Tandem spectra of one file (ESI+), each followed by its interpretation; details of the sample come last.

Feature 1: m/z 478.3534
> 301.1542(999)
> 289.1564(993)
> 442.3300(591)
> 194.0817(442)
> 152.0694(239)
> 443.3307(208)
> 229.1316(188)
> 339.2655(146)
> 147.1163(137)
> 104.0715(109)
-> Tentative composition C28H48NO5+. Much of the strong signal is not assigned to this ion. RT 5.6 min.

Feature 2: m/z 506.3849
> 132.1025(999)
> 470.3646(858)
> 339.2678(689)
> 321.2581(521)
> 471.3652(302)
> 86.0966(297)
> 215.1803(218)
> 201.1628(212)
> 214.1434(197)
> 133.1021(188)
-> Likely leucinodeoxycholic acid, CC(C)CC(NC(=O)CCC(C)C1CCC2C3CCC4CC(O)CCC4(C)C3CC(O)C12C)C(=O)O or a close isomer (C30H51NO5, [M+H]+). RT 6.3 min.
Fragment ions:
  86.0966 C5H12N+
  132.1025 C6H14NO2+
  133.1021 C10H13+
  214.1434 C11H20NO3+
  215.1803 C16H23+
  470.3646 C30H48NO3+ (2 H2O lost)
Ranked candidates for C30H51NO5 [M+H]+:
  leucinodeoxycholic acid, CC(C)CC(NC(=O)CCC(C)C1CCC2C3CCC4CC(O)CCC4(C)C3CC(O)C12C)C(=O)O, p=0.75
  Ile-DCA, CCC(C)C(NC(=O)CCC(C)C1CCC2C3CCC4CC(O)CCC4(C)C3CC(O)C12C)C(=O)O, p=0.03
  not listed, p=0.22

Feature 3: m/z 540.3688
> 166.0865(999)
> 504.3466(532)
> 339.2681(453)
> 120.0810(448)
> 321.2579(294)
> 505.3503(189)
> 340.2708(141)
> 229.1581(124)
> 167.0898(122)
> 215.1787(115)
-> [M+H]+ of C33H49NO5, probably Phe-DCA, CC(CCC(=O)NC(Cc1ccccc1)C(=O)O)C1CCC2C3CCC4CC(O)CCC4(C)C3CC(O)C12C. Likely class: Steroids and steroid derivatives. RT 6.3 min.
Fragment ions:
  120.0810 C8H10N+ phenylalanine immonium
  166.0865 C9H12NO2+ from *NC(Cc1ccccc1)C(=O)O
  215.1787 C16H23+
  229.1581 C16H21O+
  321.2579 C24H33+
  339.2681 C24H35O+
  504.3466 C33H46NO3+ (2 H2O lost)
Ranked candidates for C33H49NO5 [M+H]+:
  Phe-DCA, CC(CCC(=O)NC(Cc1ccccc1)C(=O)O)C1CCC2C3CCC4CC(O)CCC4(C)C3CC(O)C12C, p=0.73
  Phenylalanine conjugated chenodeoxycholic acid, CC(CCC(=O)NC(Cc1ccccc1)C(=O)O)C1CCC2C3C(O)CC4CC(O)CCC4(C)C3CCC12C, p=0.04
  not listed, p=0.23

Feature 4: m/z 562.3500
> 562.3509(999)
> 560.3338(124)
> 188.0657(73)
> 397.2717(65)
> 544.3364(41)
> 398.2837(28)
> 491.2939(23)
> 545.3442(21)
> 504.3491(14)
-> The ion is C33H49NNaO5+. RT 6.3 min.

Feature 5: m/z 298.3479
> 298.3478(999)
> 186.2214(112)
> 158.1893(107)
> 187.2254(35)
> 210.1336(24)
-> The ion is C20H44N+. This scan alone may not settle the call. RT 6.7 min.

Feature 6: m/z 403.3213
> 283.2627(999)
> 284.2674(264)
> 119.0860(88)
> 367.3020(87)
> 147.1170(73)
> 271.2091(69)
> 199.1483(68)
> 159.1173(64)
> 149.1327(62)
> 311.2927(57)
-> Tentative composition C26H43O3+. RT 6.8 min.
Fragment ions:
  119.0860 C9H11+
  147.1170 C11H15+
  149.1327 C11H17+
  159.1173 C12H15+
  199.1483 C15H19+
  283.2627 C18H35O2+
Ranked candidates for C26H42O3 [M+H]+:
  CC(=O)C12CCCCC1CC1C3CC(C)C4(O)CC(O)CCC4(C)C3CCC12C, p=0.07
  CC1CCOC2C1C1(C)CCC34CC35CCC(O)C(C)(C)C5CCC4C1(C)C2O, p=0.06
  CC12CCC(O)CC1=CCC1C2CCC2(C)C(CCCC3(O)CCOC3)CCC12, p=0.05
  C=C1C(O)CC(=CC=C2CCCC3(C)C2CCC3C(C)CCCC(C)O)CC1O, p=0.05
  not listed, p=0.77

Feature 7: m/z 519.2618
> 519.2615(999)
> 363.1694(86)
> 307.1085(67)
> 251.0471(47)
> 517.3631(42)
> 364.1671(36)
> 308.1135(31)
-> Tentative composition C24H40N4NaO5S+. This ion alone may not settle the call. RT 8.3 min.
Fragment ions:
  307.1085 C13H20N2NaO3S+
  363.1694 C14H27N4O5S+
  364.1671 C16H27N3NaO3S+
  519.2615 C24H40N4NaO5S+ (precursor)

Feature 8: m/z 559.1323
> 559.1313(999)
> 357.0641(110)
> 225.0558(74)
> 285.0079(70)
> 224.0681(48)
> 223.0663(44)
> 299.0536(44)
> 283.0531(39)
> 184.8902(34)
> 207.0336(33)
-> Reads as siloxane background ion. This scan alone may not settle the call. RT 8.5 min.

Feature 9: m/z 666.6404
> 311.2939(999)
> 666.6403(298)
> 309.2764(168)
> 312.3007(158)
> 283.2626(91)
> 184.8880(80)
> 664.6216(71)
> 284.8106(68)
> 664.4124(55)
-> Formula candidates: C42H84NO4+, score 0.77. If C42H84NO4+: main product ions: 311.2939 C20H39O2+, 283.2626 C18H35O2+. RT 9.2 min.

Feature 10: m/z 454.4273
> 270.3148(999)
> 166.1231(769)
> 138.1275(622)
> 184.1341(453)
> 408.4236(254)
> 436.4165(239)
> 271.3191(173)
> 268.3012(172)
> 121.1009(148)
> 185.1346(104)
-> Tentatively 10-(octadecylamino)-10-oxodecanoic acid, CCCCCCCCCCCCCCCCCCNC(=O)CCCCCCCCC(=O)O or a related isomer (C28H55NO3, [M+H]+). Likely class: Fatty Acyls. RT 9.2 min.
Fragment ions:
  121.1009 C9H13+
  138.1275 C9H16N+
  166.1231 C10H16NO+
  184.1341 C10H18NO2+
  270.3148 C18H40N+
  436.4165 C28H54NO2+ (H2O lost)
Ranked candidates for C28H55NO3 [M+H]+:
  10-(octadecylamino)-10-oxodecanoic acid, CCCCCCCCCCCCCCCCCCNC(=O)CCCCCCCCC(=O)O, p=0.69
  not listed, p=0.31

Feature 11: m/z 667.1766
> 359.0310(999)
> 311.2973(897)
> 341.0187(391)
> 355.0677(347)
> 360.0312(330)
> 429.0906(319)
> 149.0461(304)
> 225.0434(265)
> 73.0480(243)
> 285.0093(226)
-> By mass alone: 149.0461 C6H5N4O+. RT 9.5 min.

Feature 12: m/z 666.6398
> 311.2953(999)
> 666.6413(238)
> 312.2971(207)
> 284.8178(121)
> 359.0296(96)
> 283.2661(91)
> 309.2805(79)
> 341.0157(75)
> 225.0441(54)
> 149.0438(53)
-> Reads as siloxane background ion. This scan alone may not settle the call. RT 9.6 min.

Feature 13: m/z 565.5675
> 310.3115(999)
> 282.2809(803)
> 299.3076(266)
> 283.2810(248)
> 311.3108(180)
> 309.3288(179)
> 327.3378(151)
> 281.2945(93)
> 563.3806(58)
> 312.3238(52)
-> Tentative composition C36H73N2O2+. The call may need more than this one scan. RT 9.7 min.

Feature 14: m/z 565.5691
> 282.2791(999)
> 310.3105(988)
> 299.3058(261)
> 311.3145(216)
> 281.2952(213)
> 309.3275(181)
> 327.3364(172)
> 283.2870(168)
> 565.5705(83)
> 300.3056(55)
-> Likely N-[2-(hexadecanoylamino)ethyl]octadecanamide, CCCCCCCCCCCCCCCCCC(=O)NCCNC(=O)CCCCCCCCCCCCCCC or a close isomer (C36H72N2O2, [M+H]+). Likely class: Fatty Acyls. RT 9.8 min.
Fragment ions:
  281.2952 C18H37N2+
  282.2791 C18H36NO+
  299.3058 C18H39N2O+
  309.3275 C20H41N2+
  310.3105 C20H40NO+
  327.3364 C20H43N2O+
  565.5705 C36H73N2O2+ (precursor)
Ranked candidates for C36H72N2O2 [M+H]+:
  N-[2-(hexadecanoylamino)ethyl]octadecanamide, CCCCCCCCCCCCCCCCCC(=O)NCCNC(=O)CCCCCCCCCCCCCCC, p=0.73
  not listed, p=0.27

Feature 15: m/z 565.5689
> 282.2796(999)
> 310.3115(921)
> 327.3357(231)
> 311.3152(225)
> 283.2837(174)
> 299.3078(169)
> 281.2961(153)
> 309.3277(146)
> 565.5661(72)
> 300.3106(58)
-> Likely N-[2-(hexadecanoylamino)ethyl]octadecanamide, CCCCCCCCCCCCCCCCCC(=O)NCCNC(=O)CCCCCCCCCCCCCCC or a close isomer (C36H72N2O2, [M+H]+). Likely class: Fatty Acyls. RT 9.8 min.
Fragment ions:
  281.2961 C18H37N2+
  282.2796 C18H36NO+
  309.3277 C20H41N2+
  310.3115 C20H40NO+
  565.5661 C36H73N2O2+ (precursor)
Ranked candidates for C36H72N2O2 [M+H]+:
  N-[2-(hexadecanoylamino)ethyl]octadecanamide, CCCCCCCCCCCCCCCCCC(=O)NCCNC(=O)CCCCCCCCCCCCCCC, p=0.73
  not listed, p=0.27

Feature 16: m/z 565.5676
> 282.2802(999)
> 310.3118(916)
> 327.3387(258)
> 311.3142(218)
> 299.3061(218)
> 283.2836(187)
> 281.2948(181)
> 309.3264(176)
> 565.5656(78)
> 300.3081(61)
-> Likely N-[2-(hexadecanoylamino)ethyl]octadecanamide, CCCCCCCCCCCCCCCCCC(=O)NCCNC(=O)CCCCCCCCCCCCCCC or a close isomer (C36H72N2O2, [M+H]+). RT 9.8 min.

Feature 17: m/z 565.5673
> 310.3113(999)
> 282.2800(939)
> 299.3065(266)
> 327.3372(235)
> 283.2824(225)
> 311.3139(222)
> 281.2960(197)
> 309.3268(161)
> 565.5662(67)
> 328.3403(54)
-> Likely N-[2-(hexadecanoylamino)ethyl]octadecanamide, CCCCCCCCCCCCCCCCCC(=O)NCCNC(=O)CCCCCCCCCCCCCCC or a close isomer (C36H72N2O2, [M+H]+). Likely class: Fatty Acyls. RT 9.8 min.
Fragment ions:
  281.2960 C18H37N2+
  282.2800 C18H36NO+
  299.3065 C18H39N2O+
  309.3268 C20H41N2+
  310.3113 C20H40NO+
  327.3372 C20H43N2O+
  565.5662 C36H73N2O2+ (precursor)
Ranked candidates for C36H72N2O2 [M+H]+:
  N-[2-(hexadecanoylamino)ethyl]octadecanamide, CCCCCCCCCCCCCCCCCC(=O)NCCNC(=O)CCCCCCCCCCCCCCC, p=0.73
  not listed, p=0.27

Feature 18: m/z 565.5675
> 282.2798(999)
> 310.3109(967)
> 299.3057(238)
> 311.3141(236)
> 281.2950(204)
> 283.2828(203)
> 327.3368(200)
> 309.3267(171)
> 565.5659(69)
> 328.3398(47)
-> Likely N-[2-(hexadecanoylamino)ethyl]octadecanamide, CCCCCCCCCCCCCCCCCC(=O)NCCNC(=O)CCCCCCCCCCCCCCC or a close isomer (C36H72N2O2, [M+H]+). Likely class: Fatty Acyls. RT 9.9 min.
Fragment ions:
  281.2950 C18H37N2+
  282.2798 C18H36NO+
  299.3057 C18H39N2O+
  309.3267 C20H41N2+
  310.3109 C20H40NO+
  327.3368 C20H43N2O+
  565.5659 C36H73N2O2+ (precursor)
Ranked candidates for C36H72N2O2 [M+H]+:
  N-[2-(hexadecanoylamino)ethyl]octadecanamide, CCCCCCCCCCCCCCCCCC(=O)NCCNC(=O)CCCCCCCCCCCCCCC, p=0.73
  not listed, p=0.27

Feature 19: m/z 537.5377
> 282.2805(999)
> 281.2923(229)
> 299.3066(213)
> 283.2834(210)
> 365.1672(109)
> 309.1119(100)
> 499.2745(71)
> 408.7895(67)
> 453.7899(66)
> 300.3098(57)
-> The ion is C34H69N2O2+. This scan alone may not settle the call. RT 9.9 min.

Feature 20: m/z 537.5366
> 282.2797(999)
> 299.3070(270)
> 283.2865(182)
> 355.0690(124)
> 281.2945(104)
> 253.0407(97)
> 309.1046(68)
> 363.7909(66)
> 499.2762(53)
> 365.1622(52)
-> Tentatively N-[2-(hexadecanoylamino)ethyl]hexadecanamide, CCCCCCCCCCCCCCCC(=O)NCCNC(=O)CCCCCCCCCCCCCCC or a related isomer (C34H68N2O2, [M+H]+). Likely class: Fatty Acyls. RT 9.9 min.
Fragment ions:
  281.2945 C18H37N2+
  282.2797 C18H36NO+
Ranked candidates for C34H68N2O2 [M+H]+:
  N-[2-(hexadecanoylamino)ethyl]hexadecanamide, CCCCCCCCCCCCCCCC(=O)NCCNC(=O)CCCCCCCCCCCCCCC, p=0.62
  not listed, p=0.38

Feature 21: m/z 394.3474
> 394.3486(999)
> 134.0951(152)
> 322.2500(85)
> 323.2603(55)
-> The ion is C28H44N+. This scan alone may not settle the call. RT 9.9 min.

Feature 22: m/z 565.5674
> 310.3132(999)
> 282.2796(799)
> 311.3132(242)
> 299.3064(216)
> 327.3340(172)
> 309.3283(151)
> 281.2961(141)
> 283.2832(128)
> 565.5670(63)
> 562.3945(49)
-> Tentative composition C36H73N2O2+. The call may need more than this one scan. RT 10.4 min.

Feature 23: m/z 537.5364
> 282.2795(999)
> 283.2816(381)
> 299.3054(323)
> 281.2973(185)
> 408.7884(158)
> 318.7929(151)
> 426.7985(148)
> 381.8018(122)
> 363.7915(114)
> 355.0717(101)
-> Tentatively N-[2-(hexadecanoylamino)ethyl]hexadecanamide, CCCCCCCCCCCCCCCC(=O)NCCNC(=O)CCCCCCCCCCCCCCC or a related isomer (C34H68N2O2, [M+H]+). RT 10.4 min.

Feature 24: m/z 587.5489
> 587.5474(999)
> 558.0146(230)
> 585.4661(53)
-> Reads as inorganic or metal-containing ion. This scan alone may not settle the call. RT 10.5 min.

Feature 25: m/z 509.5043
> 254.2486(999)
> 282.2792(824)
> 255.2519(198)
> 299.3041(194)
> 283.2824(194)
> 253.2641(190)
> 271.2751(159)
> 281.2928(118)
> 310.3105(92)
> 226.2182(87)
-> Tentatively N-[2-(tetradecanoylamino)ethyl]hexadecanamide, CCCCCCCCCCCCCCCC(=O)NCCNC(=O)CCCCCCCCCCCCC or a related isomer (C32H64N2O2, [M+H]+). Likely class: Fatty Acyls. RT 10.6 min.
Fragment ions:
  253.2641 C16H33N2+
  254.2486 C16H32NO+
  271.2751 C16H35N2O+
  282.2792 C18H36NO+
  310.3105 C20H40NO+
Ranked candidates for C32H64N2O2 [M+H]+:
  N-[2-(tetradecanoylamino)ethyl]hexadecanamide, CCCCCCCCCCCCCCCC(=O)NCCNC(=O)CCCCCCCCCCCCC, p=0.50
  not listed, p=0.50

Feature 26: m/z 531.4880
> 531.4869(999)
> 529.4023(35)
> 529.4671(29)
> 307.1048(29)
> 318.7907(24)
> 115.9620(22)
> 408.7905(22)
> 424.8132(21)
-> The ion is C32H64N2NaO2+. This ion alone may not settle the call. RT 10.7 min.

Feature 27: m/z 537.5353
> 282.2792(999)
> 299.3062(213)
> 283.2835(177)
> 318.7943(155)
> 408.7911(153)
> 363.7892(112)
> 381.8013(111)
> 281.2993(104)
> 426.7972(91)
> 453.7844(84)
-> Tentatively N-[2-(hexadecanoylamino)ethyl]hexadecanamide, CCCCCCCCCCCCCCCC(=O)NCCNC(=O)CCCCCCCCCCCCCCC or a related isomer (C34H68N2O2, [M+H]+). RT 11.0 min.
Fragment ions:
  282.2792 C18H36NO+
  299.3062 C18H39N2O+
Ranked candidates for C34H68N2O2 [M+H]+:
  N-[2-(hexadecanoylamino)ethyl]hexadecanamide, CCCCCCCCCCCCCCCC(=O)NCCNC(=O)CCCCCCCCCCCCCCC, p=0.64
  not listed, p=0.36

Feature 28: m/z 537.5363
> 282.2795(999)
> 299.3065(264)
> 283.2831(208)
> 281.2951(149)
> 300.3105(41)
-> Tentatively N-[2-(hexadecanoylamino)ethyl]hexadecanamide, CCCCCCCCCCCCCCCC(=O)NCCNC(=O)CCCCCCCCCCCCCCC or a related isomer (C34H68N2O2, [M+H]+). Likely class: Fatty Acyls. RT 11.4 min.
Fragment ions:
  281.2951 C18H37N2+
  282.2795 C18H36NO+
  299.3065 C18H39N2O+
Ranked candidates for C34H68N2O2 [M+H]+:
  N-[2-(hexadecanoylamino)ethyl]hexadecanamide, CCCCCCCCCCCCCCCC(=O)NCCNC(=O)CCCCCCCCCCCCCCC, p=0.66
  not listed, p=0.34

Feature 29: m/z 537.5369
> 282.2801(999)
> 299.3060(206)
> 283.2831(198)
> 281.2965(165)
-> Tentatively N-[2-(hexadecanoylamino)ethyl]hexadecanamide, CCCCCCCCCCCCCCCC(=O)NCCNC(=O)CCCCCCCCCCCCCCC or a related isomer (C34H68N2O2, [M+H]+). Likely class: Fatty Acyls. RT 11.5 min.
Fragment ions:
  282.2801 C18H36NO+
  299.3060 C18H39N2O+
Ranked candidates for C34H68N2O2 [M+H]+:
  N-[2-(hexadecanoylamino)ethyl]hexadecanamide, CCCCCCCCCCCCCCCC(=O)NCCNC(=O)CCCCCCCCCCCCCCC, p=0.68
  not listed, p=0.32

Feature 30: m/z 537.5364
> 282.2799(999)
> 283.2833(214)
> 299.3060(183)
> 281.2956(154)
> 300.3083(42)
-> Tentatively N-[2-(hexadecanoylamino)ethyl]hexadecanamide, CCCCCCCCCCCCCCCC(=O)NCCNC(=O)CCCCCCCCCCCCCCC or a related isomer (C34H68N2O2, [M+H]+). Likely class: Fatty Acyls. RT 11.5 min.
Fragment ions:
  281.2956 C18H37N2+
  282.2799 C18H36NO+
  299.3060 C18H39N2O+
Ranked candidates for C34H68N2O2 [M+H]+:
  N-[2-(hexadecanoylamino)ethyl]hexadecanamide, CCCCCCCCCCCCCCCC(=O)NCCNC(=O)CCCCCCCCCCCCCCC, p=0.68
  not listed, p=0.32

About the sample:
Source: Acinonyx jubatus
Acquired on: maXis
Health: healthy
Material: feces
Treatment: Special Beef diet
Data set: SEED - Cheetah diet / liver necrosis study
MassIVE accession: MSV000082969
